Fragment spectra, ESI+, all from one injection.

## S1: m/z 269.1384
137.0599	1000 (C8H9O2+ (C6H12O3 lost))
154.1228	803
211.1333	482 (C12H19O3+ (C2H2O2 lost))
109.1011	289 (C8H13+ (C6H8O5 lost))
137.0964	270 (C9H13O+ (C5H8O4 lost))
172.1339	193
99.0441	172 (C5H7O2+ (C9H14O3 lost))
228.1596	170
109.0648	154 (C7H9O+ (C7H12O4 lost))
67.0547	146 (C5H7+)
Call: The ion is C14H21O5+. This scan alone may not settle the call. Confidence 0.97. It comes off at 143 s.

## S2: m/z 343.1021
181.0498	1000 (C9H9O4+ (C6H10O5 lost))
81.0339	113 (C5H5O+)
140.0470	61
325.0922	60 (C15H17O8+ (H2O lost))
155.0706	59 (C8H11O3+ (C7H8O6 lost))
85.0286	53 (C4H5O2+)
69.0340	49 (C4H5O+)
163.0756	45 (C10H11O2+ (C5H8O7 lost))
109.0285	43 (C6H5O2+)
Call: Tentatively COc1cc(C(=O)OCC2OC(O)C(O)C(O)C2O)cc(OC)c1O or a related isomer (C15H20O10, [M+H-H2O]+). Class: Tannins. Confidence 0.58. It comes off at 141 s.
Possible structures for C15H20O10 [M+H-H2O]+ (probability): COc1cc(C(=O)OCC2OC(O)C(O)C(O)C2O)cc(OC)c1O (58%); Benzoic acid + 1O, 2MeO, O-Hex, COc1cc(C(=O)OC2OC(CO)C(O)C(O)C2O)cc(OC)c1O (5%); none of these (37%)

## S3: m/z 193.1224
147.0442	1000
133.1015	935 (C10H13+ (C2H4O2 lost))
105.0701	827 (C8H9+ (C4H8O2 lost))
135.0808	765 (C9H11O+ (C3H6O lost))
193.1229	751 (precursor)
161.0600	666
133.0648	523 (C9H9O+ (C3H8O lost))
147.0805	488 (C10H11O+ (C2H6O lost))
147.1171	390 (C11H15+ (CH2O2 lost))
175.0761	361
Call: The ion is C12H17O2+. Confidence 1.00. It comes off at 143 s.
Possible structures for C12H18O3 [M+H-H2O]+ (probability): Jasmonic acid, CCC=CCC1C(=O)CCC1CC(=O)O (11%); none of these (89%)

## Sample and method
Source: Homo sapiens
Mass spectrometer: Q Exactive
Study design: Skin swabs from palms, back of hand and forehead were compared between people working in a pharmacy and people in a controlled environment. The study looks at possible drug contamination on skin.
Material: skin swab
Study: Pharm vs Control Skin study
